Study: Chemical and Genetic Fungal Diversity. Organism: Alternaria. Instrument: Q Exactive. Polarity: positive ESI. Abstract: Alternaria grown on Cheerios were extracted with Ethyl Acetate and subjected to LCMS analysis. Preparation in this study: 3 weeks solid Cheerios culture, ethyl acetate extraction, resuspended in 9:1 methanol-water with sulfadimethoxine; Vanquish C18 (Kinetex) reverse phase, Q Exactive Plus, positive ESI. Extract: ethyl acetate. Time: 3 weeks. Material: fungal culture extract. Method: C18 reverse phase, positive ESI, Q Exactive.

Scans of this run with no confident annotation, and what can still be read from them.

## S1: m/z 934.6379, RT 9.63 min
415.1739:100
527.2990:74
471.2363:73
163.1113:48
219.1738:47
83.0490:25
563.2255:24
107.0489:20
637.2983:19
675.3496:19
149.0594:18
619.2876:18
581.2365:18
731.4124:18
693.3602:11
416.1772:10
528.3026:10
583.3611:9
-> [M+NH4]+ of C56H84O10, probably CC(C)(C)c1cc(CCC(=O)OCC(CO)(COC(=O)CCc2cc(C(C)(C)C)c(O)c(C(C)(C)C)c2)COC(=O)CCc2cc(C(C)(C)C)c(O)c(C(C)(C)C)c2)cc(C(C)(C)C)c1O. (p = 0.75).
Candidates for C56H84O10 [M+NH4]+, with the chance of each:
- CC(C)(C)c1cc(CCC(=O)OCC(CO)(COC(=O)CCc2cc(C(C)(C)C)c(O)c(C(C)(C)C)c2)COC(=O)CCc2cc(C(C)(C)C)c(O)c(C(C)(C)C)c2)cc(C(C)(C)C)c1O, p=75%
- not listed, p=25%
Peaks:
- 693.3602 C40H53O10+
- 637.2983 C36H45O10+
- 583.3611 C35H51O7+
- 581.2365 C32H37O10+
- 527.2990 C31H43O7+
- 471.2363 C27H35O7+
- 415.1739 C23H27O7+
- 219.1738 C15H23O+ (piece *Cc1cc(C(C)(C)C)c(O)c(C(C)(C)C)c1)
- 163.1113 C11H15O+
- 149.0594 C9H9O2+
- 107.0489 C7H7O+ hydroxybenzyl
- 83.0490 C5H7O+

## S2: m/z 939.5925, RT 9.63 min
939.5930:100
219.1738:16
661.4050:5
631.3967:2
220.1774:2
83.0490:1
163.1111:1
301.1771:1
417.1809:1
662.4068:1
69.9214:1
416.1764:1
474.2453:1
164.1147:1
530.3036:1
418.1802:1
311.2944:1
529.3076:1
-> Tentatively CC(C)(C)c1cc(CCC(=O)OCC(CO)(COC(=O)CCc2cc(C(C)(C)C)c(O)c(C(C)(C)C)c2)COC(=O)CCc2cc(C(C)(C)C)c(O)c(C(C)(C)C)c2)cc(C(C)(C)C)c1O (C56H84O10, [M+Na]+). (p = 0.56).
Candidates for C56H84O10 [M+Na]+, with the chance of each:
- CC(C)(C)c1cc(CCC(=O)OCC(CO)(COC(=O)CCc2cc(C(C)(C)C)c(O)c(C(C)(C)C)c2)COC(=O)CCc2cc(C(C)(C)C)c(O)c(C(C)(C)C)c2)cc(C(C)(C)C)c1O, p=56%
- not listed, p=44%
Peaks:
- 939.5930 precursor
- 661.4050 C39H58NaO7+
- 417.1809 C28H26NaO2+
- 301.1771 C17H26NaO3+
- 219.1738 C15H23O+
- 163.1111 C11H15O+
- 83.0490 C5H7O+

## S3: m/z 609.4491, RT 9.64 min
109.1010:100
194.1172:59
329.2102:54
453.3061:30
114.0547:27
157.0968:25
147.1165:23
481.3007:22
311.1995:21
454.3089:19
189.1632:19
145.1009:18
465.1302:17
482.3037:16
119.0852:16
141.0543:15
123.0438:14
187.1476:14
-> Ion C39H61O5+, likely [M+H]+ of C39H60O5; structure open. A better scan would help confirm this. (p = 0.72).
Peaks:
- 329.2102 C21H29O3+
- 311.1995 C21H27O2+
- 189.1632 C14H21+
- 187.1476 C14H19+
- 147.1165 C11H15+
- 145.1009 C11H13+
- 141.0543 C7H9O3+
- 123.0438 C7H7O2+
- 119.0852 C9H11+
- 109.1010 C8H13+

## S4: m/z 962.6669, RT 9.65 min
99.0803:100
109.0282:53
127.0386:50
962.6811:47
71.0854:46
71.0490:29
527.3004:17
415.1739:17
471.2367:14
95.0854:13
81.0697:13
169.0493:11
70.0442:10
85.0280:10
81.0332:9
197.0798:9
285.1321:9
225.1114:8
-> By mass alone: 169.0493 C8H9O4+, 127.0386 C6H7O3+, 109.0282 C6H5O2+, 99.0803 C6H11O+, 95.0854 C7H11+, 85.0280 C4H5O2+, 81.0697 C6H9+, 81.0332 C5H5O+, 71.0854 C5H11+, 71.0490 C4H7O+.

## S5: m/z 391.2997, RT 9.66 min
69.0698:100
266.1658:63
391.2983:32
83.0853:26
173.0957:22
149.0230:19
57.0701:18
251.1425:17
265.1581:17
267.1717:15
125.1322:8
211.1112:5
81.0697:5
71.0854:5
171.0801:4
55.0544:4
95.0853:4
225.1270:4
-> Tentative formulas, best first: C28H39O+ (88% of fragment height). By mass alone: 125.1322 C9H17+, 83.0853 C6H11+, 81.0697 C6H9+, 69.0698 C5H9+, 57.0701 C4H9+.

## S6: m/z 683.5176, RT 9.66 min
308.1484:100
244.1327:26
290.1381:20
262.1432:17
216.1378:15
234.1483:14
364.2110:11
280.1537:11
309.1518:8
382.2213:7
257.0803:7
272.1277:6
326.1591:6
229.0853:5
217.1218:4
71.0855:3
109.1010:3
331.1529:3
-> Tentative composition C38H71N2O8+. (p = 0.58).
Peaks:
- 382.2213 C20H32NO6+
- 364.2110 C20H30NO5+
- 326.1591 C16H24NO6+
- 308.1484 C16H22NO5+
- 290.1381 C16H20NO4+
- 280.1537 C15H22NO4+
- 272.1277 C16H18NO3+
- 262.1432 C15H20NO3+
- 257.0803 C15H13O4+
- 244.1327 C15H18NO2+
- 234.1483 C14H20NO2+
- 229.0853 C14H13O3+
- 216.1378 C14H18NO+

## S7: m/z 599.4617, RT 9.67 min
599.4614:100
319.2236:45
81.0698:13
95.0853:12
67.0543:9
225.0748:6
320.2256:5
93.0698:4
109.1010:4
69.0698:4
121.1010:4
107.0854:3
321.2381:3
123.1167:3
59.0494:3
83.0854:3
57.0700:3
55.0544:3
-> Tentative composition C36H64NaO5+.
Peaks:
- 599.4614 precursor
- 319.2236 C18H32NaO3+
- 225.0748 C11H13O5+
- 123.1167 C9H15+
- 121.1010 C9H13+
- 109.1010 C8H13+
- 107.0854 C8H11+
- 95.0853 C7H11+
- 93.0698 C7H9+
- 83.0854 C6H11+
- 81.0698 C6H9+
- 69.0698 C5H9+
- 67.0543 C5H7+
- 59.0494 C3H7O+
- 57.0700 C4H9+
- 55.0544 C4H7+

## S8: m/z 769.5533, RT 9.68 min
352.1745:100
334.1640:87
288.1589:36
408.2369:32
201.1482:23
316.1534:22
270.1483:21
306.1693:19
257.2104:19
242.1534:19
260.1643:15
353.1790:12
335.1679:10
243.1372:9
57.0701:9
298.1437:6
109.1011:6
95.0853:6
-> Tentative composition C40H78N2NaO10+. This ion alone may not settle the call. (p = 0.56).
Peaks:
- 408.2369 C22H34NO6+
- 352.1745 C18H26NO6+
- 334.1640 C18H24NO5+
- 316.1534 C18H22NO4+
- 306.1693 C17H24NO4+
- 298.1437 C18H20NO3+
- 288.1589 C17H22NO3+
- 270.1483 C17H20NO2+
- 260.1643 C16H22NO2+
- 257.2104 C15H29O3+
- 243.1372 C16H19O2+
- 242.1534 C16H20NO+
- 201.1482 C11H21O3+
- 109.1011 C8H13+
- 95.0853 C7H11+
- 57.0701 C4H9+

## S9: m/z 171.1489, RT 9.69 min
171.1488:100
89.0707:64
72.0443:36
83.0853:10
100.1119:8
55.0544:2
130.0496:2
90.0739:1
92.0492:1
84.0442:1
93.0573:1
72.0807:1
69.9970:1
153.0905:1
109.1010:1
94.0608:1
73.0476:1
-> Ion C9H19N2O+, likely [M+H]+ of C9H18N2O; structure open. (p = 0.89).
Candidates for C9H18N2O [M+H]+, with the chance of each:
- 3-Cyclohexyl-1,1-dimethylurea, CN(C)C(=O)NC1CCCCC1, p=28%
- not listed, p=72%
Peaks:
- 171.1488 precursor
- 100.1119 C6H14N+
- 89.0707 C3H9N2O+
- 83.0853 C6H11+
- 72.0443 C3H6NO+

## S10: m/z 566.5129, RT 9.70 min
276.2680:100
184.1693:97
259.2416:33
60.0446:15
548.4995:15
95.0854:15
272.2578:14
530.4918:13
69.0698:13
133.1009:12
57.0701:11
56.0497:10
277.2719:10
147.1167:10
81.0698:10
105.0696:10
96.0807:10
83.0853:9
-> Likely the lipid Cer 35:2;O3 (C35H67NO4, [M+H]+). (p = 0.78).
Peaks:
- 530.4918 C35H64NO2+
- 276.2680 C19H34N+
- 272.2578 C16H34NO2+
- 259.2416 C19H31+
- 184.1693 C11H22NO+
- 147.1167 C11H15+
- 133.1009 C10H13+
- 105.0696 C8H9+
- 96.0807 C6H10N+
- 95.0854 C7H11+
- 83.0853 C6H11+
- 81.0698 C6H9+
- 69.0698 C5H9+
- 60.0446 C2H6NO+
- 57.0701 C4H9+
- 56.0497 C3H6N+

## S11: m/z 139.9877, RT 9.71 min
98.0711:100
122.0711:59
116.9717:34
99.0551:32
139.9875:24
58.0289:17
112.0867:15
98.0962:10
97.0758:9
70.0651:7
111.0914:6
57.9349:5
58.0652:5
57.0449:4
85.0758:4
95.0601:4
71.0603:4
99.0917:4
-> No annotation.

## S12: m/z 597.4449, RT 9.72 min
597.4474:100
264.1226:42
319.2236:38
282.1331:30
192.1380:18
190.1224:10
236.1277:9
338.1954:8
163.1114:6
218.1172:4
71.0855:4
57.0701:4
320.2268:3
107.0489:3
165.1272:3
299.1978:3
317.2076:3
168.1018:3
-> Tentative composition C36H62NaO5+.

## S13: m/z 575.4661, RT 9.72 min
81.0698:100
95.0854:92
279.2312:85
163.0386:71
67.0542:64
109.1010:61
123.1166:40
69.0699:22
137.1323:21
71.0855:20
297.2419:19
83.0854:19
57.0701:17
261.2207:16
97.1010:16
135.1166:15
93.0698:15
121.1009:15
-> Tentative composition C36H63O5+. A better scan would help confirm this. (p = 0.80).
Peaks:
- 297.2419 C18H33O3+
- 279.2312 C18H31O2+
- 261.2207 C18H29O+
- 163.0386 C9H7O3+
- 137.1323 C10H17+
- 135.1166 C10H15+
- 123.1166 C9H15+
- 121.1009 C9H13+
- 109.1010 C8H13+
- 97.1010 C7H13+
- 95.0854 C7H11+
- 93.0698 C7H9+
- 83.0854 C6H11+
- 81.0698 C6H9+
- 71.0855 C5H11+
- 69.0699 C5H9+
- 67.0542 C5H7+
- 57.0701 C4H9+

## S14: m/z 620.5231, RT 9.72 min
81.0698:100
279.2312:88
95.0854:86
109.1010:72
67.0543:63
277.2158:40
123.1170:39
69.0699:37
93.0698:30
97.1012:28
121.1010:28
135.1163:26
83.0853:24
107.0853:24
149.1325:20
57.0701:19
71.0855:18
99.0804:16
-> Ion C38H70NO5+, likely [M+NH4]+ of C38H66O5; structure open. (p = 0.76).
Peaks:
- 279.2312 C18H31O2+
- 277.2158 C18H29O2+
- 149.1325 C11H17+
- 135.1163 C10H15+
- 123.1170 C9H15+
- 121.1010 C9H13+
- 109.1010 C8H13+
- 107.0853 C8H11+
- 99.0804 C6H11O+
- 97.1012 C7H13+
- 95.0854 C7H11+
- 93.0698 C7H9+
- 83.0853 C6H11+
- 81.0698 C6H9+
- 71.0855 C5H11+
- 69.0699 C5H9+
- 67.0543 C5H7+
- 57.0701 C4H9+

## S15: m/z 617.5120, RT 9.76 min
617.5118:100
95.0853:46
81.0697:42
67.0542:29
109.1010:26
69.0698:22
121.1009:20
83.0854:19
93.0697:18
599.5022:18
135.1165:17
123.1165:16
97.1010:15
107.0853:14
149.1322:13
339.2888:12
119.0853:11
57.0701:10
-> Tentative composition C39H69O5+. (p = 0.70).
Peaks:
- 617.5118 precursor
- 599.5022 C39H67O4+
- 339.2888 C21H39O3+
- 149.1322 C11H17+
- 135.1165 C10H15+
- 123.1165 C9H15+
- 121.1009 C9H13+
- 119.0853 C9H11+
- 109.1010 C8H13+
- 107.0853 C8H11+
- 97.1010 C7H13+
- 95.0853 C7H11+
- 93.0697 C7H9+
- 83.0854 C6H11+
- 81.0697 C6H9+
- 69.0698 C5H9+
- 67.0542 C5H7+
- 57.0701 C4H9+
